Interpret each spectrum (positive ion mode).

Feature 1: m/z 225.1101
225.1095 <100> <C10H18NaO4+ precursor>
180.1016 <27>
139.0754 <10> <C8H11O2+ (loss of C2H7NaO2)>
123.0803 <7> <C8H11O+>
149.0960 <7> <C10H13O+ (loss of H5NaO3)>
121.1012 <6> <C9H13+>
99.0440 <6> <C5H7O2+>
107.0855 <6> <C8H11+>
119.0856 <5> <C9H11+>
161.0959 <5>
95.0490 <5> <C6H7O+>
198.1122 <5>
207.1547 <5>
109.0648 <4> <C7H9O+>
155.0704 <4> <C8H11O3+ (loss of C2H7NaO)>
71.0493 <4> <C4H7O+>
161.1321 <4>
95.0854 <3> <C7H11+>
97.0648 <3> <C6H9O+>
81.0699 <3> <C6H9+>
93.0698 <3> <C7H9+>
167.0701 <3>
Interpretation: Ion formula probably C10H18NaO4+. This spectrum alone may not be enough to confirm it. Retention time: 2.1 min.

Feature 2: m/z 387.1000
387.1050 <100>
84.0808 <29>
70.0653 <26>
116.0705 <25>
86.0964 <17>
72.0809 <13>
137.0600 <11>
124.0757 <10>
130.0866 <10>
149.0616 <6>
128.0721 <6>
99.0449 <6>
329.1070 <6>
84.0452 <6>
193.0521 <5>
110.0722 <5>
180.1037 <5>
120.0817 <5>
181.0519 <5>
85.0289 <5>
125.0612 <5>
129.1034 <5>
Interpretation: Low-mass fragments fit 130.0866 C6H12NO2+, 120.0817 C8H10N+, 116.0705 C5H10NO2+, 99.0449 C5H7O2+, 86.0964 C5H12N+, 85.0289 C4H5O2+, 84.0808 C5H10N+, 84.0452 C4H6NO+, 72.0809 C4H10N+, 70.0653 C4H8N+. Possible markers: 120.0817 (phenylalanine immonium), 86.0964 (leucine or isoleucine immonium), 84.0808 (lysine or pipecolate immonium). Retention time: 2.1 min.

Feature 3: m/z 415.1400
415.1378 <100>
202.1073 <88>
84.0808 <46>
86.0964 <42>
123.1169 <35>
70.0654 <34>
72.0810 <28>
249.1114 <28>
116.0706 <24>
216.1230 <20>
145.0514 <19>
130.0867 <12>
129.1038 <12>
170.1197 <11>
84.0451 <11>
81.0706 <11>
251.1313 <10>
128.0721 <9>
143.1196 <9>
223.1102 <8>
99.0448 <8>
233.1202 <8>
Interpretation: Low-mass fragments fit 130.0867 C6H12NO2+, 123.1169 C9H15+, 116.0706 C5H10NO2+, 99.0448 C5H7O2+, 86.0964 C5H12N+, 84.0808 C5H10N+, 84.0451 C4H6NO+, 81.0706 C6H9+, 72.0810 C4H10N+, 70.0654 C4H8N+. Possible markers: 86.0964 (leucine or isoleucine immonium), 84.0808 (lysine or pipecolate immonium), 70.0654 (proline immonium). Candidate ion formulas, none certain: C23H19N4O4+ (86% of fragment height); C21H24N2O5P+ (86% of fragment height). Retention time: 2.1 min.

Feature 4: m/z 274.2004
215.1276 <100> <C11H19O4+ (loss of C3H9N)>
274.2006 <37> <C14H28NO4+ precursor>
216.1309 <14>
126.0913 <11> <C7H12NO+>
141.0547 <8> <C7H9O3+>
125.0961 <7>
223.1330 <6>
241.1428 <6>
97.1010 <5> <C7H13+>
205.1223 <4>
84.0808 <4>
95.0491 <4>
168.1014 <4>
83.0855 <3>
124.0757 <3>
97.0648 <3>
95.0855 <3>
139.0753 <3>
56.0500 <3>
158.1067 <2>
180.1010 <2>
186.0219 <2>
Interpretation: Likely formula C14H28NO4 ([M]+, ion C14H28NO4+). Retention time: 2.1 min.
Structure candidates for C14H28NO4 [M]+, most likely first: 2-(8-carboxyoctanoyloxy)ethyl-trimethylazanium, C[N+](C)(C)CCOC(=O)CCCCCCCC(=O)O (in silico): 0.21 | other: 0.79

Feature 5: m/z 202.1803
143.1066 <100> <C8H15O2+ (loss of C3H9N)>
202.1801 <16> <C11H24NO2+ precursor>
144.1100 <11>
71.0857 <3>
Interpretation: Tentatively Hexanoylcholine, CCCCCC(=O)OCC[N+](C)(C)C (C11H24NO2, [M]+). Retention time: 2.1 min.
Structure candidates for C11H24NO2 [M]+, most likely first: Hexanoylcholine, CCCCCC(=O)OCC[N+](C)(C)C: 0.51 | other: 0.49

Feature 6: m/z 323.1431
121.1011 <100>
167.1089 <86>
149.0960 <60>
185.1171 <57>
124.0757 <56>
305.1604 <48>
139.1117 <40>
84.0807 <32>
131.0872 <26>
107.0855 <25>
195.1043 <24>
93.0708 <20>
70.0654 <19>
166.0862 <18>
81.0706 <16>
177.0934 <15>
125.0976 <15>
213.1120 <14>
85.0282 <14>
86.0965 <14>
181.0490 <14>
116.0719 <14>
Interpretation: Low-mass fragments fit 121.1011 C9H13+, 107.0855 C8H11+, 93.0708 C7H9+, 86.0965 C5H12N+, 85.0282 C4H5O2+, 84.0807 C5H10N+, 81.0706 C6H9+, 70.0654 C4H8N+. Possible markers: 84.0807 (lysine or pipecolate immonium), 70.0654 (proline immonium). Retention time: 2.1 min.

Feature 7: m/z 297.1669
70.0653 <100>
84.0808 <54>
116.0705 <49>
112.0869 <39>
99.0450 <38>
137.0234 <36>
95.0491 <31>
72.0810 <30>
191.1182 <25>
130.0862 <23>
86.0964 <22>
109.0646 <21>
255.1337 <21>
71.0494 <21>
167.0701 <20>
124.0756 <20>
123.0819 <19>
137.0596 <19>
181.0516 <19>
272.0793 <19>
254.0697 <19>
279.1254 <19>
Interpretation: Low-mass fragments fit 116.0705 C5H10NO2+, 99.0450 C5H7O2+, 86.0964 C5H12N+, 84.0808 C5H10N+, 72.0810 C4H10N+, 70.0653 C4H8N+. Possible markers: 86.0964 (leucine or isoleucine immonium), 84.0808 (lysine or pipecolate immonium), 70.0653 (proline immonium). Retention time: 2.1 min.

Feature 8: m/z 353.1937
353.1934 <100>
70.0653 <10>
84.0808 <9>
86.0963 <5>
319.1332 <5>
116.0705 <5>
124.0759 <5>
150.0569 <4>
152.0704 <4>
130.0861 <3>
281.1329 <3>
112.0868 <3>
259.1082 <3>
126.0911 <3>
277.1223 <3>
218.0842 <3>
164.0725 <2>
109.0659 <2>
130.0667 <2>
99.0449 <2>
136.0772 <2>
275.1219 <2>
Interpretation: Low-mass fragments fit 116.0705 C5H10NO2+, 99.0449 C5H7O2+, 86.0963 C5H12N+, 84.0808 C5H10N+, 70.0653 C4H8N+. Possible markers: 86.0963 (leucine or isoleucine immonium), 84.0808 (lysine or pipecolate immonium), 70.0653 (proline immonium). Retention time: 2.1 min.

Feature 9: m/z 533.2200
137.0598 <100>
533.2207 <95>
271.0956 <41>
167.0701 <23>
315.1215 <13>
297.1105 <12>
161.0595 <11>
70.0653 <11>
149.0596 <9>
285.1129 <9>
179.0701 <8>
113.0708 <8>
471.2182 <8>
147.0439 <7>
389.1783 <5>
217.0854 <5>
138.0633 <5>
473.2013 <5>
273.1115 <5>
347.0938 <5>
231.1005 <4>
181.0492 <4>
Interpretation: Low-mass fragments fit 113.0708 C5H9N2O+, 70.0653 C4H8N+. Retention time: 2.1 min.

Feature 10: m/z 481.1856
137.0598 <100> <C8H9O2+>
297.1111 <19> <C18H17O4+>
265.0851 <14> <C17H13O3+>
315.1213 <13> <C18H19O5+>
138.0633 <10>
285.1113 <9> <C17H17O4+>
70.0653 <5>
84.0808 <4>
298.1153 <4>
161.0597 <3>
266.0886 <3>
253.0856 <3>
86.0963 <2>
447.3460 <2>
271.0998 <2>
221.0594 <2>
316.1252 <2>
286.1139 <2>
167.0699 <2>
267.1002 <2>
Interpretation: Ion formula probably C27H29O8+. Retention time: 2.1 min.

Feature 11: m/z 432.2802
89.0596 <100> <C4H9O2+ from *CCOCCO>
133.0860 <64> <C6H13O3+ from *CCOCCOCCO>
177.1122 <16> <C8H17O4+ from *CCOCCOCCOCCO>
415.2536 <13> <C18H39O10+ (loss of NH3)>
115.0389 <12> <C5H7O3+>
84.0807 <12>
70.0653 <12>
87.0441 <10> <C4H7O2+>
86.0963 <9>
116.0706 <8>
97.0284 <8> <C5H5O2+>
85.0283 <7> <C4H5O2+>
133.0498 <7> <C5H9O4+>
145.0497 <5> <C6H9O4+>
134.0894 <5>
90.0629 <5>
69.0343 <4>
416.2560 <4>
72.0815 <4>
151.0408 <3>
221.1415 <3>
120.0822 <3>
Interpretation: [M+NH4]+ of C18H38O10, probably Nonaethylene glycol, OCCOCCOCCOCCOCCOCCOCCOCCOCCO. Class: Organooxygen compounds. Retention time: 2.1 min.
Structure candidates for C18H38O10 [M+NH4]+, most likely first: Nonaethylene glycol, OCCOCCOCCOCCOCCOCCOCCOCCOCCO: 0.81 | other: 0.19

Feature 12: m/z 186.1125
126.0913 <100> <C7H12NO+ (loss of C2H4O2)>
186.1124 <38> <C9H16NO3+ precursor>
83.0855 <12> <C6H11+>
127.0947 <9>
163.9401 <7>
140.1069 <6> <C8H14NO+ (loss of CH2O2)>
55.9348 <5>
55.0546 <5> <C4H7+>
181.9508 <4>
123.9453 <4>
88.0214 <4>
105.9347 <3>
123.0802 <3>
128.9506 <3>
90.9475 <3>
81.0699 <3>
84.9596 <3>
168.1013 <3>
146.9612 <3>
135.9454 <2>
69.0337 <2>
121.1010 <2>
Interpretation: Likely formula C9H15NO3 ([M+H]+, ion C9H16NO3+). Retention time: 2.1 min.

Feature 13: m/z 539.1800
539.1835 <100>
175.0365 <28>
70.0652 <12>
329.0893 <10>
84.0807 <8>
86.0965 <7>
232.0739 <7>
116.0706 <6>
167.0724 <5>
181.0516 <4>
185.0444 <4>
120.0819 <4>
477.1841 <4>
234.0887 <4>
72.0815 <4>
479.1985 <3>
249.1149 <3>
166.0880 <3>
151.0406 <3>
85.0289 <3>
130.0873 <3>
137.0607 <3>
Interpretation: Low-mass fragments fit 137.0607 C8H9O2+, 130.0873 C6H12NO2+, 116.0706 C5H10NO2+, 86.0965 C5H12N+, 85.0289 C4H5O2+, 84.0807 C5H10N+, 72.0815 C4H10N+, 70.0652 C4H8N+. Possible markers: 86.0965 (leucine or isoleucine immonium), 84.0807 (lysine or pipecolate immonium), 70.0652 (proline immonium). Retention time: 2.1 min.

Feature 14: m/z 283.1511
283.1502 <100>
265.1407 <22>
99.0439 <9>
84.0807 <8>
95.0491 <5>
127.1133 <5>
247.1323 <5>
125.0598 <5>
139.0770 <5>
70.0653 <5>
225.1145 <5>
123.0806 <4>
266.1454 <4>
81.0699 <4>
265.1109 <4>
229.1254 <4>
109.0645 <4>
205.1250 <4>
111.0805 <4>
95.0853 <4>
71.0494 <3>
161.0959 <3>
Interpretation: Precursor loses H2O to 265.1407. Low-mass fragments fit 95.0853 C7H11+, 84.0807 C5H10N+, 81.0699 C6H9+, 70.0653 C4H8N+. Possible markers: 84.0807 (lysine or pipecolate immonium), 70.0653 (proline immonium). Candidate ion formulas, none certain: C10H23N2O7+ (68% of fragment height). Retention time: 2.1 min.

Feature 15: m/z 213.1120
167.0701 <100> <C9H11O3+ (loss of C2H6O)>
107.0491 <63> <C7H7O+>
213.1120 <60> <C11H17O4+ precursor>
135.1169 <55> <C10H15+ (loss of CH2O4)>
155.0702 <52> <C8H11O3+ (loss of C3H6O)>
140.0468 <40> <C7H8O3+•>
163.0388 <39>
83.0855 <34> <C6H11+>
93.0698 <29> <C7H9+>
95.0854 <29> <C7H11+>
163.0753 <27> <C10H11O2+ (loss of CH6O2)>
195.1019 <27> <C11H15O3+ (loss of H2O)>
111.0803 <22> <C7H11O+>
153.0910 <20> <C9H13O2+ (loss of C2H4O2)>
135.0808 <19> <C9H11O+ (loss of C2H6O3)>
88.0756 <19>
72.0810 <18>
175.0967 <17> <C8H15O4+ (loss of C3H2)>
168.0750 <17>
79.0543 <16> <C6H7+>
137.0962 <16> <C9H13O+ (loss of C2H4O3)>
169.0129 <16>
Interpretation: Likely formula C11H16O4 ([M+H]+, ion C11H17O4+). Retention time: 2.1 min.

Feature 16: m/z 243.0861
179.1065 <100>
119.0856 <75> <C9H11+>
165.0909 <58> <C10H13O2+ (loss of CH2O4)>
155.0702 <45> <C8H11O3+ (loss of C3H4O3)>
161.0959 <42>
181.0495 <30> <C9H9O4+ (loss of C2H6O2)>
207.1016 <28>
140.0468 <27> <C7H8O3+•>
149.0961 <24>
137.0961 <24> <C9H13O+>
207.1379 <23>
133.1011 <22>
189.0910 <22>
167.1066 <22>
225.1118 <17>
121.1012 <16> <C9H13+>
147.0805 <15> <C10H11O+ (loss of CH4O5)>
180.1103 <15>
109.0648 <14> <C7H9O+>
193.0499 <13> <C10H9O4+ (loss of CH6O2)>
99.0439 <12> <C5H7O2+>
128.0704 <12>
Interpretation: Ion formula probably C11H15O6+. Retention time: 2.1 min.

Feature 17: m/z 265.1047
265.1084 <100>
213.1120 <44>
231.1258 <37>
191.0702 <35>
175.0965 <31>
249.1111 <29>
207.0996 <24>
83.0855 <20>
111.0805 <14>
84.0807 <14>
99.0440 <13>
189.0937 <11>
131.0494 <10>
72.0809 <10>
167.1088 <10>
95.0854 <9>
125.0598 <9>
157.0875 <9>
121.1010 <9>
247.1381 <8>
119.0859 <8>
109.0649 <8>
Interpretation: Low-mass fragments fit 121.1010 C9H13+, 119.0859 C9H11+, 95.0854 C7H11+, 84.0807 C5H10N+, 83.0855 C6H11+, 72.0809 C4H10N+. Possible markers: 84.0807 (lysine or pipecolate immonium). Retention time: 2.2 min.

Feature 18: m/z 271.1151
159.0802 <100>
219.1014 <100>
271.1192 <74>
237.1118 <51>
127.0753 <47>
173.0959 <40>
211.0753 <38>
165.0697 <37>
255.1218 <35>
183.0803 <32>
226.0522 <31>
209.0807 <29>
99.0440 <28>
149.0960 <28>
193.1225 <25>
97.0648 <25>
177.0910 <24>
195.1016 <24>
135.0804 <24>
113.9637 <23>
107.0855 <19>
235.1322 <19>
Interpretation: Low-mass fragments fit 107.0855 C8H11+. Retention time: 2.2 min.

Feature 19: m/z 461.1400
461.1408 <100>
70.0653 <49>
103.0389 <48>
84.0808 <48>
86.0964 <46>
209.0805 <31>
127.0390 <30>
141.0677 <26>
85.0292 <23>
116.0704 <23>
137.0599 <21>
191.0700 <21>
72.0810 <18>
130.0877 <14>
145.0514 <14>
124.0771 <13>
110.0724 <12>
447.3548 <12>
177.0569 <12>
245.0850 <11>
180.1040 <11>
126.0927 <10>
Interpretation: Low-mass fragments fit 116.0704 C5H10NO2+, 103.0389 C4H7O3+, 86.0964 C5H12N+, 85.0292 C4H5O2+, 84.0808 C5H10N+, 72.0810 C4H10N+, 70.0653 C4H8N+. Possible markers: 86.0964 (leucine or isoleucine immonium), 84.0808 (lysine or pipecolate immonium), 70.0653 (proline immonium). Retention time: 2.2 min.

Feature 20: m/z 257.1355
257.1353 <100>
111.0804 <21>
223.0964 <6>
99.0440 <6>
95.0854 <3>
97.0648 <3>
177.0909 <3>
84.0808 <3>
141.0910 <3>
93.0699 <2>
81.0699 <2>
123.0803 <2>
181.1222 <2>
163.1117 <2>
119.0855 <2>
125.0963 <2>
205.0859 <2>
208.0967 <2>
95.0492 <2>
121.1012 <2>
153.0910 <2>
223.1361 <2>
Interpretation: Low-mass fragments fit 121.1012 C9H13+, 119.0855 C9H11+, 95.0854 C7H11+, 93.0699 C7H9+, 84.0808 C5H10N+, 81.0699 C6H9+. Retention time: 2.2 min.

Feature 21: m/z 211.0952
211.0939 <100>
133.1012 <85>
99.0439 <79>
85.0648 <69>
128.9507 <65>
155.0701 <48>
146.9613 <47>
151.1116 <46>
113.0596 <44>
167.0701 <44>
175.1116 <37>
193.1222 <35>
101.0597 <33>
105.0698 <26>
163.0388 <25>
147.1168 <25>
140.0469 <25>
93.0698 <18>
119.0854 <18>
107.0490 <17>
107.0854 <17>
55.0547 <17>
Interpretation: Candidate ion formulas, none certain: C11H15O4+ (78% of fragment height). The first would be C11H14O4 as [M+H]+. Under C11H15O4+: fragment formulas: 167.0701 C9H11O3+, 163.0388 C9H7O3+, 155.0701 C8H11O3+, 133.1012 C10H13+, 119.0854 C9H11+, 113.0596 C6H9O2+, 107.0854 C8H11+, 107.0490 C7H7O+, 105.0698 C8H9+, 101.0597 C5H9O2+, 99.0439 C5H7O2+, 93.0698 C7H9+, 85.0648 C5H9O+, 55.0547 C4H7+. Retention time: 2.2 min.

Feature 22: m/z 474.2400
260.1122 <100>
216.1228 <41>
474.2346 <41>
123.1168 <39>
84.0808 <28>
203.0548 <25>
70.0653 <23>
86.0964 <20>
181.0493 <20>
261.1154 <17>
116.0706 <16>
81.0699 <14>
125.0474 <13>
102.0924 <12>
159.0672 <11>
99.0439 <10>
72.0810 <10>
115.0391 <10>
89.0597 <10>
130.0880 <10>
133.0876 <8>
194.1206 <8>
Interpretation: Low-mass fragments fit 123.1168 C9H15+, 116.0706 C5H10NO2+, 115.0391 C5H7O3+, 102.0924 C5H12NO+, 89.0597 C4H9O2+, 86.0964 C5H12N+, 84.0808 C5H10N+, 81.0699 C6H9+, 72.0810 C4H10N+, 70.0653 C4H8N+. Possible markers: 86.0964 (leucine or isoleucine immonium), 84.0808 (lysine or pipecolate immonium), 70.0653 (proline immonium). Retention time: 2.2 min.

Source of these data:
Sample origin: Homo sapiens
Acquired on: Q Exactive
Preparation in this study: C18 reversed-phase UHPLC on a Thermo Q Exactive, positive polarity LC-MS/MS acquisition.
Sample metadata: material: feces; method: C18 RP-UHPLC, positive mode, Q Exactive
Study: ONR HumanStudy
Repository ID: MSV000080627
